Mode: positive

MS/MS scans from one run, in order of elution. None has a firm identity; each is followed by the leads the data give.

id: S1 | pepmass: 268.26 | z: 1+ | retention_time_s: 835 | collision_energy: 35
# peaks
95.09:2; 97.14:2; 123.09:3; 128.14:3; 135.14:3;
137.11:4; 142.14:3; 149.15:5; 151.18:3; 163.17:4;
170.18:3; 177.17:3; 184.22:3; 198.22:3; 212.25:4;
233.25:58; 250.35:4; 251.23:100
Tentative composition C17H34NO+. The call may need more than this one scan.

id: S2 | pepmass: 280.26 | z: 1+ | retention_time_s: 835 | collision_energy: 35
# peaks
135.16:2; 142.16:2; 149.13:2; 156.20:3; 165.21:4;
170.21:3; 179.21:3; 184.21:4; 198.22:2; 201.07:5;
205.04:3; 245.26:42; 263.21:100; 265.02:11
Tentative composition C18H34NO+. The call may need more than this one scan.

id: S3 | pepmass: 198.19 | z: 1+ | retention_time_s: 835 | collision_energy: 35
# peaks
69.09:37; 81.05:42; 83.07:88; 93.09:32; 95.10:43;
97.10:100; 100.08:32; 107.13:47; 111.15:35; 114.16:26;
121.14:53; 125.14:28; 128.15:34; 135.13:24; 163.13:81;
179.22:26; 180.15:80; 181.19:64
Tentative composition C12H24NO+. The call may need more than this one scan.

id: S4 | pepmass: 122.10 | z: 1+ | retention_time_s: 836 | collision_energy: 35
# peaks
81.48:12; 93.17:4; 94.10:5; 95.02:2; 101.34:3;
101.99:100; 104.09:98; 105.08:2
Tentative composition C8H12N+. The call may need more than this one scan.

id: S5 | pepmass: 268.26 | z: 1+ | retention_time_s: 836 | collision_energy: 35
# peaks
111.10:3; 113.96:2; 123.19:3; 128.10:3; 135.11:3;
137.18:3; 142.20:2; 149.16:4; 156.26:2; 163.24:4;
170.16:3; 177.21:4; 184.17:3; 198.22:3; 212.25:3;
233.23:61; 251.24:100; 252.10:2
Tentative composition C17H34NO+. The call may need more than this one scan. Estimated probability 0.63.

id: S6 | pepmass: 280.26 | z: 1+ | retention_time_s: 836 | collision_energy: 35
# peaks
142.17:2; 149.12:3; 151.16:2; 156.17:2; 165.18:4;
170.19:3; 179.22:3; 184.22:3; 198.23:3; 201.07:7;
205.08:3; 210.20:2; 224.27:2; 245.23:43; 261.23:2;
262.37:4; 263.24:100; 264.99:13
Tentative composition C18H34NO+. The call may need more than this one scan. Estimated probability 0.72.

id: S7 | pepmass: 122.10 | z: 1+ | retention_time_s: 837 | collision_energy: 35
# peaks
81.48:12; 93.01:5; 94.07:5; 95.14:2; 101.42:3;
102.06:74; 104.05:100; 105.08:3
Tentative composition C8H12N+. The call may need more than this one scan.

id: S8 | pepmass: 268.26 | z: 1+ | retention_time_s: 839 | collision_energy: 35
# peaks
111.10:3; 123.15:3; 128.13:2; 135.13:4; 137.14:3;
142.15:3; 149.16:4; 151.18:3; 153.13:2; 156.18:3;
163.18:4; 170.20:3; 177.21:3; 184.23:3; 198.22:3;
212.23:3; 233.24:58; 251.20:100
Tentative composition C17H34NO+. The call may need more than this one scan.

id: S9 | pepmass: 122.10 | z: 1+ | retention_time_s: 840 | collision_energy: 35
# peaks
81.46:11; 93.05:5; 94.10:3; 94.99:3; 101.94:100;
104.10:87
Tentative composition C8H12N+. The call may need more than this one scan.

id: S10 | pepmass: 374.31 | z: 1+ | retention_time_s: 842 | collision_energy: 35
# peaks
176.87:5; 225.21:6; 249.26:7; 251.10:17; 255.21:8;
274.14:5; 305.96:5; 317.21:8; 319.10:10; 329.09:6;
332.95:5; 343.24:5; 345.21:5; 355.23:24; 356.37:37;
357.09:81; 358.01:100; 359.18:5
Tentative composition C24H40NO2+. The call may need more than this one scan.

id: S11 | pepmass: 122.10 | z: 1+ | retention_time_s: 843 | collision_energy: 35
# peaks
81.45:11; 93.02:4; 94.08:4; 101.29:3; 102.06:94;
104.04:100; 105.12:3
Tentative composition C8H12N+. The call may need more than this one scan.

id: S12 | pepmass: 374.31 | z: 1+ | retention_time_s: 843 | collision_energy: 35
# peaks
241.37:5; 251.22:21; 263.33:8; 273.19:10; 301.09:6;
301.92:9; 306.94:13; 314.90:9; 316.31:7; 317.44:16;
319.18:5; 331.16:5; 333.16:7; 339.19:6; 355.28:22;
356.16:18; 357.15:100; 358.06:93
Tentative composition C24H40NO2+. The call may need more than this one scan.

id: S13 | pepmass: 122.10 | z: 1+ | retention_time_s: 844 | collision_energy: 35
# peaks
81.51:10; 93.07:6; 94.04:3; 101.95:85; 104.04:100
Tentative composition C8H12N+. The call may need more than this one scan.

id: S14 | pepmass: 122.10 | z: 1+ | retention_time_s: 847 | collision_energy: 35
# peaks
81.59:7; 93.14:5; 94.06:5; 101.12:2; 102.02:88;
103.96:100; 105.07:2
Tentative composition C8H12N+. The call may need more than this one scan.

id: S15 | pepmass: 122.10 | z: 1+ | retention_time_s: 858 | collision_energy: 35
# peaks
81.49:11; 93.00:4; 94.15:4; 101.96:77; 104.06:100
Tentative composition C8H12N+. The call may need more than this one scan. Estimated probability 0.74.
